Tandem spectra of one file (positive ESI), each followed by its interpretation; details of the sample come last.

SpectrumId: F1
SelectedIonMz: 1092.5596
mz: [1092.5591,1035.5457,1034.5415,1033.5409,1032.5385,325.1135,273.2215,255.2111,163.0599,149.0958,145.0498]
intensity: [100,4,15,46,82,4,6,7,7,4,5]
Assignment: Ion formula probably C52H86NO23+. (p = 0.53). Retention time: 4.5 min.
Possible structures for C52H85NO23 [M+H]+ (probability): CC(=O)OC1CC(C)CNC12OC1CC3C4CCC5CC(OC6OC(CO)C(OC7OC(CO)C(O)C(OC8OCC(O)C(O)C8O)C7OC7OC(CO)C(O)C(O)C7O)C(O)C6O)CCC5(C)C4CCC3(C)C1C2C, p=40% | none of these, p=60%
Assigned peaks: 1092.5591 C52H86NO23+ (precursor) | 1033.5409 C50H83NO21+• | 1032.5385 C50H82NO21+ (loss of C2H4O2) | 325.1135 C12H21O10+ | 273.2215 C19H29O+ | 255.2111 C19H27+ | 163.0599 C6H11O5+ | 149.0958 C10H13O+ | 145.0498 C6H9O4+

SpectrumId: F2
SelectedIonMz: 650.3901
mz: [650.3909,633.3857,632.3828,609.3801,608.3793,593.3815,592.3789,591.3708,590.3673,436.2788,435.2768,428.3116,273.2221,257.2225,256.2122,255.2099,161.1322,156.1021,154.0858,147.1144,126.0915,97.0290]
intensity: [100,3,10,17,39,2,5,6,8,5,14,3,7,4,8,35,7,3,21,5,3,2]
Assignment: Ion formula probably C35H56NO10+. (p = 0.74). Retention time: 4.5 min.
Assigned peaks: 650.3909 C35H56NO10+ (precursor) | 608.3793 C33H54NO9+ (loss of C2H2O) | 590.3673 C33H52NO8+ (loss of C2H4O2) | 273.2221 C19H29O+ | 255.2099 C19H27+ | 161.1322 C12H17+ | 156.1021 C8H14NO2+ | 154.0858 C8H12NO2+ | 126.0915 C7H12NO+ | 97.0290 C5H5O2+

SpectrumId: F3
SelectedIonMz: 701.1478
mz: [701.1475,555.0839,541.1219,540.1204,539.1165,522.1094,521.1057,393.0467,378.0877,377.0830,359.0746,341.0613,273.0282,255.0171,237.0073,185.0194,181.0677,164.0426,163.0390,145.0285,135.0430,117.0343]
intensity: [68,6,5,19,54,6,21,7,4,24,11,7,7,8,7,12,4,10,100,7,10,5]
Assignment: [M+Na]+ of C34H30O15; best candidate, uncertain: 3,4,5-tricaffeoylquinic acid, O=C(C=Cc1ccc(O)c(O)c1)OC1CC(O)(C(=O)O)CC(OC(=O)C=Cc2ccc(O)c(O)c2)C1OC(=O)C=Cc1ccc(O)c(O)c1. Class: Organooxygen compounds. (p = 0.51). Retention time: 4.6 min.
Possible structures for C34H30O15 [M+Na]+ (probability): 3,4,5-tricaffeoylquinic acid, O=C(C=Cc1ccc(O)c(O)c1)OC1CC(O)(C(=O)O)CC(OC(=O)C=Cc2ccc(O)c(O)c2)C1OC(=O)C=Cc1ccc(O)c(O)c1, p=51% | 1,3,5-Tricaffeoylquinic acid, O=C(C=Cc1ccc(O)c(O)c1)OC1CC(OC(=O)C=Cc2ccc(O)c(O)c2)(C(=O)O)CC(OC(=O)C=Cc2ccc(O)c(O)c2)C1O, p=11% | O=C(C=Cc1ccc(O)c(O)c1)OC1CC(OC(=O)C=Cc2ccc(O)c(O)c2)(C(=O)O)CC(O)C1OC(=O)C=Cc1ccc(O)c(O)c1, p=5% | O=C(C=Cc1ccc(O)c(O)c1)OC1CCC(O)(C(=O)O)C(OC(=O)C=Cc2ccc(O)c(O)c2)C1OC(=O)C=Cc1ccc(O)c(O)c1, p=5% | none of these, p=28%
Assigned peaks: 701.1475 C34H30NaO15+ (precursor) | 393.0467 C17H13O11+ | 377.0830 C16H18NaO9+ | 341.0613 C16H14NaO7+ | 237.0073 C3H9O12+ | 185.0194 C9H6NaO3+ | 163.0390 C9H7O3+ | 145.0285 C9H5O2+ | 135.0430 C8H7O2+

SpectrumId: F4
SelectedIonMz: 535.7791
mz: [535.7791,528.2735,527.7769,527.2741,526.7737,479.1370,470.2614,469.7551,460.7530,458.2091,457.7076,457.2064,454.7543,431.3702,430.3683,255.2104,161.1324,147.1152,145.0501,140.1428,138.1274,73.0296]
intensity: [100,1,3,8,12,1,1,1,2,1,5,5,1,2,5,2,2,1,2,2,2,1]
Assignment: Low-mass fragments fit 161.1324 C12H17+, 140.1428 C9H18N+, 138.1274 C9H16N+. Retention time: 4.7 min.

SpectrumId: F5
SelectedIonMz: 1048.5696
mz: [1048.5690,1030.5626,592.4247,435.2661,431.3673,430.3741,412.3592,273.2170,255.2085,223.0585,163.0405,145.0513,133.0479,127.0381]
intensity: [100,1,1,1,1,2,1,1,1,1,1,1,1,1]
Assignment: Ion formula probably C51H86NO21+. A better scan would help confirm this. Retention time: 4.7 min.

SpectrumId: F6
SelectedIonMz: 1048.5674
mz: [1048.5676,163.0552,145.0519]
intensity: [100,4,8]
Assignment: Ion formula probably C51H86NO21+. A better scan would help confirm this. (p = 0.85). Retention time: 4.7 min.
Possible structures (probability): CC1CCC2(OC3CC4C5CCC6CC(OC7OC(CO)C(OC8OC(CO)C(O)C(O)C8OC8OCC(O)C(O)C8OC8OC(CO)C(O)C(O)C8O)C(O)C7O)CCC6(C)C5CCC4(C)C3C2C)N(C)C1 as [M+H]+ (in silico), p=9% | Musennin, CC1(C)CCC2(C(=O)O)C(O)CC3(C)C(=CCC4C5(C)CCC(OC6OCC(O)C(O)C6OC6OCC(O)C(O)C6OC6OCC(O)C(OC7OC(CO)C(O)C(O)C7O)C6O)C(C)(C)C5CCC43C)C2C1 as [M+NH4]+, p=5% | Commersonine, CC1CCC2C(C)C3C(CC4C5CCC6CC(OC7OC(CO)C(OC8OC(CO)C(O)C(OC9OC(CO)C(O)C(O)C9O)C8OC8OC(CO)C(O)C(O)C8O)C(O)C7O)CCC6(C)C5CCC43C)N2C1 as [M+H]+, p=3% | none of these, p=83%
Assigned peaks: 1048.5676 C51H86NO21+ (precursor) | 145.0519 C9H7NO+•

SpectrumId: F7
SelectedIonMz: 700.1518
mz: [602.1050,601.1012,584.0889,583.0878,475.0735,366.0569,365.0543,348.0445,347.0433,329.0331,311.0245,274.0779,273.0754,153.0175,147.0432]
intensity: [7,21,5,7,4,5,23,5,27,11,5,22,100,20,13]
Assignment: Tentative formulas, best first: C32H30NO17+, score 0.54. If right, neutral C32H26O17, [M+NH4]+. If C32H30NO17+: peaks explained: 584.0889 C23H22NO17+, 583.0878 C31H19O12+, 365.0543 C9H17O15+, 347.0433 C9H15O14+, 329.0331 C9H13O13+, 311.0245 C9H11O12+, 273.0754 C15H13O5+, 153.0175 C7H5O4+, 147.0432 C9H7O2+. Retention time: 4.8 min.

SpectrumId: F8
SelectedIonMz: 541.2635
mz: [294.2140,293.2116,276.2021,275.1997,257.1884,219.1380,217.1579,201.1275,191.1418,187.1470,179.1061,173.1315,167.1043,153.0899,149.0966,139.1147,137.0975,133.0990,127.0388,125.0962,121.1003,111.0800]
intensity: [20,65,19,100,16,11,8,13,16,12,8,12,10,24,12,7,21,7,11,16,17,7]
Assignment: Ion C27H41O11+, likely [M+H]+ of C27H40O11; structure open. (p = 0.78). Retention time: 4.9 min.
Assigned peaks: 293.2116 C18H29O3+ | 275.1997 C18H27O2+ | 257.1884 C18H25O+ | 219.1380 C14H19O2+ | 217.1579 C15H21O+ | 201.1275 C14H17O+ | 191.1418 C13H19O+ | 187.1470 C14H19+ | 179.1061 C11H15O2+ | 173.1315 C13H17+ | 153.0899 C9H13O2+ | 149.0966 C10H13O+ | 127.0388 C6H7O3+ | 125.0962 C8H13O+ | 121.1003 C9H13+ | 111.0800 C7H11O+

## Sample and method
Source given for the study: food metagenome
Mass spectrometer: maXis
Time: Day 2
Material: tomato
Extract: ethanol
Method: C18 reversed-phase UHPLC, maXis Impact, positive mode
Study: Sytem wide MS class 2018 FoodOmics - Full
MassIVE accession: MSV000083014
